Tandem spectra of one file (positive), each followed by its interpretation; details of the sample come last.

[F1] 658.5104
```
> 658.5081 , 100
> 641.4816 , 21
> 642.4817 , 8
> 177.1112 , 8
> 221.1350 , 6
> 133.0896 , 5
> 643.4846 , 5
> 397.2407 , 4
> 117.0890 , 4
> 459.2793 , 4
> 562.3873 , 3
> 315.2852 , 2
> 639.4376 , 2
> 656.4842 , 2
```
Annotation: Tentative composition C33H72NO11+. Class: Organooxygen compounds. This scan alone may not settle the call. (p = 0.84). Eluted at 6.6 min.
Annotated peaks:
117.0890: C6H13O2+
177.1112: C8H17O4+
221.1350: C10H21O5+
315.2852: C19H39O3+
459.2793: C20H43O11+
641.4816: C33H69O11+
642.4817: C32H68NO11+
658.5081: precursor

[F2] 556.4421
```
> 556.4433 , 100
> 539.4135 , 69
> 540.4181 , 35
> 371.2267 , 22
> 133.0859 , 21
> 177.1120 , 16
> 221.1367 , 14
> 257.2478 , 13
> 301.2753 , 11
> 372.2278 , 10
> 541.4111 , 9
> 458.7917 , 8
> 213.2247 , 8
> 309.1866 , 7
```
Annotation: [M+NH4]+ of C28H58O9; a weak lead is Octaethylene glycol monododecyl ether, CCCCCCCCCCCCOCCOCCOCCOCCOCCOCCOCCOCCO or something close to it. Class: Organooxygen compounds. (p = 0.57). Eluted at 6.6 min.
Ranked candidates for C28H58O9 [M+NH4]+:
Octaethylene glycol monododecyl ether, CCCCCCCCCCCCOCCOCCOCCOCCOCCOCCOCCOCCO 57%
something else 43%
Annotated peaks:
133.0859: C6H13O3+
177.1120: C8H17O4+
221.1367: C10H21O5+
257.2478: C16H33O2+
371.2267: C16H35O9+
539.4135: C28H59O9+
556.4433: precursor

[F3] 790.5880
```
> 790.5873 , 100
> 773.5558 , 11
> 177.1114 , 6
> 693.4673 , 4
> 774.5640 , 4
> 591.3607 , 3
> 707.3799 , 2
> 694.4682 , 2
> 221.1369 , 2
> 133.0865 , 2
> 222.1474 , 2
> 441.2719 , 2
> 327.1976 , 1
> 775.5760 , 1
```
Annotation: Ion C39H84NO14+, likely [M+NH4]+ of C39H80O14; structure open. This scan alone may not settle the call. (p = 0.74). Eluted at 6.6 min.
Ranked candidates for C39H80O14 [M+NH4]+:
CCCCCCCCCCCCCOCCOCCOCCOCCOCCOCCOCCOCCOCCOCCOCCOCCOCCO 31%
CC(C)CCCCCCCCCCOCCOCCOCCOCCOCCOCCOCCOCCOCCOCCOCCOCCOCCO 6%
CCCCCCCCCCCCCCCOC(O)COCCOCCOCCOCCOCCOCCOCCOCCOCCOCCOCCO 3%
something else 60%
Annotated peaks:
133.0865: C6H13O3+
177.1114: C8H17O4+
221.1369: C10H21O5+
222.1474: C13H20NO2+
327.1976: C14H31O8+
591.3607: C26H55O14+
773.5558: C39H81O14+
790.5873: precursor

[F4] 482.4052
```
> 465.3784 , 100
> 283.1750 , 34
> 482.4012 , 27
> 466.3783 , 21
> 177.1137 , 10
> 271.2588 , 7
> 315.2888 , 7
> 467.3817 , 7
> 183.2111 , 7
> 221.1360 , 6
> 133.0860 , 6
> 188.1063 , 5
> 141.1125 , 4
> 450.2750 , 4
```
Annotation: Ion C25H56NO7+, likely [M+NH4]+ of C25H52O7; structure open. Class: Organooxygen compounds. (p = 0.85). Eluted at 6.6 min.
Ranked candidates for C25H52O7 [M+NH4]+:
CCCCCCCCCCCCCOCCOCCOCCOCCOCCOCCO 33%
CC(C)CCCCCCCCCCOCCOCCOCCOCCOCCOCCO 15%
something else 52%
Annotated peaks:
183.2111: C13H27+
283.1750: C12H27O7+
465.3784: C25H53O7+
482.4012: precursor

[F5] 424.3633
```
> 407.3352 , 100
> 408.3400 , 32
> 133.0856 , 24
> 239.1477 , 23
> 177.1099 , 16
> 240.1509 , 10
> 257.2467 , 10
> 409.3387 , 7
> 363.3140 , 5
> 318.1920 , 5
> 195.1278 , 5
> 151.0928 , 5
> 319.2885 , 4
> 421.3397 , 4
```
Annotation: [M+NH4]+ of C22H46O6; probably Laureth-5, CCCCCCCCCCCCOCCOCCOCCOCCOCCO or a near isomer. Class: Organooxygen compounds. (p = 0.76). Eluted at 6.6 min.
Ranked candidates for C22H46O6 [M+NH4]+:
Laureth-5, CCCCCCCCCCCCOCCOCCOCCOCCOCCO 76%
CCCCCCCCC(C)CCOCCOCCOCCOCCOCCO 3%
something else 21%
Annotated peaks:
239.1477: C10H23O6+
407.3352: C22H47O6+

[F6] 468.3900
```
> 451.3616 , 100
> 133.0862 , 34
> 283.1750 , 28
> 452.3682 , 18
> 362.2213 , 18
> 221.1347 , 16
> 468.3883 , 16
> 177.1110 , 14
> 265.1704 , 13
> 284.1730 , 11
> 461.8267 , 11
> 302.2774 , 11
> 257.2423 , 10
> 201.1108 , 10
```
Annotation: Tentative composition C24H54NO7+. This scan alone may not settle the call. (p = 0.69). Eluted at 6.6 min.
Ranked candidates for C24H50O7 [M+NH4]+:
Hexaethylene glycol monododecyl ether, CCCCCCCCCCCCOCCOCCOCCOCCOCCOCCO 29%
CC(C)CC(C)CC(OCCOCCOCCOCCOCCOCCO)C(C)(C)C 3%
something else 68%
Annotated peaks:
201.1108: C10H17O4+
221.1347: C10H21O5+
283.1750: C12H27O7+
451.3616: C24H51O7+

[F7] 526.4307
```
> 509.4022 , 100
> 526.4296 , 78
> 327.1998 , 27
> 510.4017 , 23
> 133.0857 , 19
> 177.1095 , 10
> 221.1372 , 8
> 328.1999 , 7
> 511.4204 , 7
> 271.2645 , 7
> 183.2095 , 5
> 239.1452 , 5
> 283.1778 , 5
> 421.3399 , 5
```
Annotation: Tentative composition C27H60NO8+. Class: Organooxygen compounds. This scan alone may not settle the call. (p = 0.90). Eluted at 6.6 min.
Annotated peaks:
183.2095: C13H27+
239.1452: C10H23O6+
271.2645: C17H35O2+
327.1998: C14H31O8+
509.4022: C27H57O8+
510.4017: C26H56NO8+
526.4296: precursor

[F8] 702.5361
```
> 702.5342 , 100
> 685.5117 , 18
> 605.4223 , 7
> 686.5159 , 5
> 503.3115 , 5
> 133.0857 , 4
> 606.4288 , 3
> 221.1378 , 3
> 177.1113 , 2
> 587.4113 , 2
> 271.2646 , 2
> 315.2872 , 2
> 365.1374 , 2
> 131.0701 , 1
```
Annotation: Ion C35H76NO12+, likely [M+NH4]+ of C35H72O12; structure open. Class: Organooxygen compounds. This scan alone may not settle the call. (p = 0.82). Eluted at 6.7 min.
Ranked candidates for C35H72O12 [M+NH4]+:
CCCCCCCCCCCCCOCCOCCOCCOCCOCCOCCOCCOCCOCCOCCOCCO 24%
CC(C)CCCCCCCCCCOCCOCCOCCOCCOCCOCCOCCOCCOCCOCCOCCO 5%
something else 71%
Annotated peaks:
131.0701: C6H11O3+
133.0857: C6H13O3+
177.1113: C8H17O4+
221.1378: C10H21O5+
271.2646: C17H35O2+
315.2872: C19H39O3+
685.5117: C35H73O12+
702.5342: precursor

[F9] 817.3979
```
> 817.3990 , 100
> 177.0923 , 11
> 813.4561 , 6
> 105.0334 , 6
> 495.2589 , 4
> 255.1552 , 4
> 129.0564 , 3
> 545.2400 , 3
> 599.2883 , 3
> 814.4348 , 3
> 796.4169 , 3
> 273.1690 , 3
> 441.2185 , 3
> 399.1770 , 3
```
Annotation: Tentative composition C41H62NaO15+. Another ion of the same compound would help confirm this. (p = 0.73). Eluted at 6.7 min.
Annotated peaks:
105.0334: C7H5O+
273.1690: C14H25O5+
817.3990: precursor

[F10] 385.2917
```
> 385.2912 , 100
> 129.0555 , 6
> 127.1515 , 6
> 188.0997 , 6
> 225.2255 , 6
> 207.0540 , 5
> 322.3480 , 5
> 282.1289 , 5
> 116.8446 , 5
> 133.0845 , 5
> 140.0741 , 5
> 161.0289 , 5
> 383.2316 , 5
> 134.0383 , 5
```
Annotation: Tentative composition C20H42NaO5+. Another ion of the same compound would help confirm this. Eluted at 6.7 min.

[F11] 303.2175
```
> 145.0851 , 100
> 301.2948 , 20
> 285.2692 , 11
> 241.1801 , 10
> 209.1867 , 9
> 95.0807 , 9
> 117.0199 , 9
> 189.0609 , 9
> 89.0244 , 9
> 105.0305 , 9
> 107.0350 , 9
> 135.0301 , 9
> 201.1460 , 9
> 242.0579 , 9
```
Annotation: Ion C16H31O5+, likely [M+H]+ of C16H30O5; structure open. Class: Fatty Acyls. This scan alone may not settle the call. (p = 0.92). Eluted at 6.7 min.
Ranked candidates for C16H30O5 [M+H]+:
dibutyl 2-butoxybutanedioate, CCCCOC(=O)CC(OCCCC)C(=O)OCCCC 45%
bis(2-methylpropyl) 2-(2-methylpropoxy)butanedioate, CC(C)COC(=O)CC(OCC(C)C)C(=O)OCC(C)C 13%
something else 42%
Annotated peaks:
89.0244: C3H5O3+
107.0350: C3H7O4+
145.0851: C7H13O3+
201.1460: C11H21O3+
209.1867: C14H25O+
241.1801: C14H25O3+

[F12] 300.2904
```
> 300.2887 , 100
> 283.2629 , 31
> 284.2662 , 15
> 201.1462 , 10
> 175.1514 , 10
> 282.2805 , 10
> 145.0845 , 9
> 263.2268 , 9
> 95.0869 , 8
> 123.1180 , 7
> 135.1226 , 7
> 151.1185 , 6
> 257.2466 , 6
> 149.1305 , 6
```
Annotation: The ion is C18H38NO2+. Eluted at 6.7 min.

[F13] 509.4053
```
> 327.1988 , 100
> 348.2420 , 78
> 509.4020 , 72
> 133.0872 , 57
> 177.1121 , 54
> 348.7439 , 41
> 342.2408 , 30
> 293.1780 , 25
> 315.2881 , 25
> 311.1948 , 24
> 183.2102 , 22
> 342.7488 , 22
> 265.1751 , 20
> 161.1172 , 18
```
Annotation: Tentative composition C27H57O8+. Eluted at 6.7 min.

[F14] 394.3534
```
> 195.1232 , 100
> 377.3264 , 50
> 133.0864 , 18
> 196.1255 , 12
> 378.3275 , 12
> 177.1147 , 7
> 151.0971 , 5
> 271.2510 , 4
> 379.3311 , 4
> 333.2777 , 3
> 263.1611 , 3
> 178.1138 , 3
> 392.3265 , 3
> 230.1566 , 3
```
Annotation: Ion C21H48NO5+, likely [M+NH4]+ of C21H44O5; structure open. Class: Organooxygen compounds. (p = 0.89). Eluted at 6.7 min.
Ranked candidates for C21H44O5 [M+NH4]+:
2-[2-[2-(2-tridecoxyethoxy)ethoxy]ethoxy]ethanol, CCCCCCCCCCCCCOCCOCCOCCOCCO 25%
2-[2-[2-[2-(11-methyldodecoxy)ethoxy]ethoxy]ethoxy]ethanol, CC(C)CCCCCCCCCCOCCOCCOCCOCCO 3%
something else 72%
Annotated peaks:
151.0971: C6H15O4+
195.1232: C8H19O5+
377.3264: C21H45O5+

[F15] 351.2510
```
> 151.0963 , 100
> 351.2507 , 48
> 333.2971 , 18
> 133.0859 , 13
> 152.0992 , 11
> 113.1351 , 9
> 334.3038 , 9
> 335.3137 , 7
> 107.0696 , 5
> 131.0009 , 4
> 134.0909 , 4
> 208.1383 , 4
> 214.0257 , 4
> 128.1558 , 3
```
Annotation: Likely the lipid MG 16:1 (C19H36O4, [M+Na]+). Another ion of the same compound would help confirm this. (p = 0.73). Eluted at 6.8 min.
Annotated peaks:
107.0696: C4H11O3+
151.0963: C6H15O4+
351.2507: precursor

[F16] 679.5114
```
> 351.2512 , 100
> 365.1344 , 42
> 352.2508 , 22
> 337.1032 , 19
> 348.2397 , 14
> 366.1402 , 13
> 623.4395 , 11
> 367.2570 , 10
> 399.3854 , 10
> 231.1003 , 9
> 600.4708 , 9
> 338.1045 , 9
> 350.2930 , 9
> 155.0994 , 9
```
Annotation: Tentative composition C38H72NaO8+. This scan alone may not settle the call. (p = 0.74). Eluted at 6.8 min.
Annotated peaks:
399.3854: C25H51O3+
623.4395: C34H64NaO8+

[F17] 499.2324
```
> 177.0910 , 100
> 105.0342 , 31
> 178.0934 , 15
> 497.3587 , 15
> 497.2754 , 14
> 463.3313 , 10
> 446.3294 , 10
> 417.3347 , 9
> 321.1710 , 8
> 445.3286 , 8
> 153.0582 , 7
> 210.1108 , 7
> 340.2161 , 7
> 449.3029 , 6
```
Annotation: Tentative composition C28H35O8+. Another ion of the same compound would help confirm this. (p = 0.83). Eluted at 6.8 min.
Annotated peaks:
105.0342: C7H5O+
177.0910: C11H13O2+
321.1710: C18H25O5+

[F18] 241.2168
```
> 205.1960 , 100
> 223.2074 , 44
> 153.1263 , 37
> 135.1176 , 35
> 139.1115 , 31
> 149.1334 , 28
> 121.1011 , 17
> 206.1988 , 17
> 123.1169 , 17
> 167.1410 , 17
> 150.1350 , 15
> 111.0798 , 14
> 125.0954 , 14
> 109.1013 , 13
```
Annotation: Ion C15H29O2+, likely [M+H]+ of C15H28O2; structure open. (p = 0.89). Eluted at 6.8 min.
Annotated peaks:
109.1013: C8H13+
111.0798: C7H11O+
121.1011: C9H13+
123.1169: C9H15+
125.0954: C8H13O+
139.1115: C9H15O+
153.1263: C10H17O+
167.1410: C11H19O+
205.1960: C15H25+

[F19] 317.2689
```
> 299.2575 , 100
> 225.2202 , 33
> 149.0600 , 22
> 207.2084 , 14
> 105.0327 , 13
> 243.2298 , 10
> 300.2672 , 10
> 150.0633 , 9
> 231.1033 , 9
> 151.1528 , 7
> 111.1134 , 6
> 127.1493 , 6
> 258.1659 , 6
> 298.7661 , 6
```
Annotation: Likely the lipid MG 15:0 (C18H36O4, [M+H]+). (p = 0.75). Eluted at 6.8 min.
Annotated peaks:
207.2084: C15H27+
225.2202: C15H29O+
243.2298: C15H31O2+
299.2575: C18H35O3+

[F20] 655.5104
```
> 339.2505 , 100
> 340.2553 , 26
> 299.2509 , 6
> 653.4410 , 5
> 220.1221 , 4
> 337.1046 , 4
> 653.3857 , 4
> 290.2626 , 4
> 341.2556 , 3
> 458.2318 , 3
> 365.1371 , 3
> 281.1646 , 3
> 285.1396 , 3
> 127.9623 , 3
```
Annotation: Tentative composition C36H72NaO8+. (p = 0.86). Eluted at 6.8 min.

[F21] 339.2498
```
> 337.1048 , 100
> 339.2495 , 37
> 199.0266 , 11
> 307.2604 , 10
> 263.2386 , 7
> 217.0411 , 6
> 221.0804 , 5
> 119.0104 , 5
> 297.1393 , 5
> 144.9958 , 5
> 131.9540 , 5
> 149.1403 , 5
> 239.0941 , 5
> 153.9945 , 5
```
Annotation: The ion is C18H36NaO4+. Another ion of the same compound would help confirm this. Much of the strong signal is not assigned to this ion. Eluted at 6.9 min.

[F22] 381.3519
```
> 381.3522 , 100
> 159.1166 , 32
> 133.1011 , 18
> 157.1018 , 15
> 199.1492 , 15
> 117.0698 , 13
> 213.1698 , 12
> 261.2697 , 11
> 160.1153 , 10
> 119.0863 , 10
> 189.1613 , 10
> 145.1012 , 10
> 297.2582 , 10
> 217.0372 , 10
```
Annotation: Tentative composition C28H45+. This scan alone may not settle the call. Eluted at 6.9 min.

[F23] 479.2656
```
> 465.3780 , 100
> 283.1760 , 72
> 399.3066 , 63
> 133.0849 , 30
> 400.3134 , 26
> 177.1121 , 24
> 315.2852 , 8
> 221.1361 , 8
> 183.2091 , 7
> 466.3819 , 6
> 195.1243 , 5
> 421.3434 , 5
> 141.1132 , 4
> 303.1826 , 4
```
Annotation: Tentative composition C21H44NaO8S+. Class: Organic sulfuric acids and derivatives. (p = 0.75). Eluted at 6.9 min.
Annotated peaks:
133.0849: C6H13O3+
177.1121: C8H17O4+
183.2091: C13H27+
283.1760: C12H27O7+
315.2852: C19H39O3+
399.3066: C21H44NaO5+

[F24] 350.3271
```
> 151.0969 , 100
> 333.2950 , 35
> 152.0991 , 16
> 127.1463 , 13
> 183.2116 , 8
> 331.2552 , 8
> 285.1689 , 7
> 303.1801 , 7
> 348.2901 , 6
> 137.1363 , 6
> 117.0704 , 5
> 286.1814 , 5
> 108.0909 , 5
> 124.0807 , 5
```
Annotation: Tentative composition C19H44NO4+. (p = 0.63). Eluted at 6.9 min.
Ranked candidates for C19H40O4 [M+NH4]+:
2-[2-(2-tridecoxyethoxy)ethoxy]ethanol, CCCCCCCCCCCCCOCCOCCOCCO 46%
something else 54%
Annotated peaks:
127.1463: C9H19+
151.0969: C6H15O4+
183.2116: C13H27+
333.2950: C19H41O4+

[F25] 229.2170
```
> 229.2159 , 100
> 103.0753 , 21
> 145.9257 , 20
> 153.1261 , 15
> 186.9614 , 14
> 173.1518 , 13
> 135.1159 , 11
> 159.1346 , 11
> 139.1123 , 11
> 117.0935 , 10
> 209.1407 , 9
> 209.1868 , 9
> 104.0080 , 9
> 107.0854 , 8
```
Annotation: Tentative composition C14H29O2+. Eluted at 6.9 min.

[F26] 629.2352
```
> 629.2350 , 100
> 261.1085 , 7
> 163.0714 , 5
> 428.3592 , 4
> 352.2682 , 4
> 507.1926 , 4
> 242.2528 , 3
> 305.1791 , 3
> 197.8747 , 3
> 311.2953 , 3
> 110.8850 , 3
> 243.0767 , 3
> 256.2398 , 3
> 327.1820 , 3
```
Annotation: The ion is C34H38NaO10+. Another ion of the same compound would help confirm this. Eluted at 6.9 min.

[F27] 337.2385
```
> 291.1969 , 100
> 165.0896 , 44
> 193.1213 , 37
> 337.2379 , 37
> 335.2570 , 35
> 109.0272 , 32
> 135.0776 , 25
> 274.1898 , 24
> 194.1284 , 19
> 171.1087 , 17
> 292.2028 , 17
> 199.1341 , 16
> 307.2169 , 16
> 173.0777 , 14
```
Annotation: Tentative composition C20H33O4+. (p = 0.76). Eluted at 6.9 min.
Annotated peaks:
109.0272: C6H5O2+
165.0896: C10H13O2+
193.1213: C12H17O2+
199.1341: C11H19O3+
291.1969: C18H27O3+
337.2379: precursor

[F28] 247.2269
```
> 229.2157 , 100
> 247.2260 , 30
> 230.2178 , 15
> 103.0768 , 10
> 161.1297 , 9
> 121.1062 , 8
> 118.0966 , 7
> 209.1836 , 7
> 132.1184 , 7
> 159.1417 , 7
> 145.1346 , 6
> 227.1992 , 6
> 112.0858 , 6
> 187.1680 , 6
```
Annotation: Tentative composition C14H31O3+. (p = 0.64). Eluted at 7.0 min.
Annotated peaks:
187.1680: C11H23O2+
229.2157: C14H29O2+
247.2260: precursor

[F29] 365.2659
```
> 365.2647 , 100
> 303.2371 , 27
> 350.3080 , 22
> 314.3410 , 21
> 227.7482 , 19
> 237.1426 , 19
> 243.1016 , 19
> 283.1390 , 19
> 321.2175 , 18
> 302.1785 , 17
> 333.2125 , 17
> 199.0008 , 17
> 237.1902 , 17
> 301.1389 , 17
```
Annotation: Tentative composition C20H38NaO4+. Another ion of the same compound would help confirm this. Eluted at 7.0 min.

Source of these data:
Organism: Homo sapiens
Mass spectrometer: maXis
Study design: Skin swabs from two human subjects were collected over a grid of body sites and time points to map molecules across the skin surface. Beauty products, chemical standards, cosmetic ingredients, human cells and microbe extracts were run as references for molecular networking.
Sample: material: skin swab
Dataset: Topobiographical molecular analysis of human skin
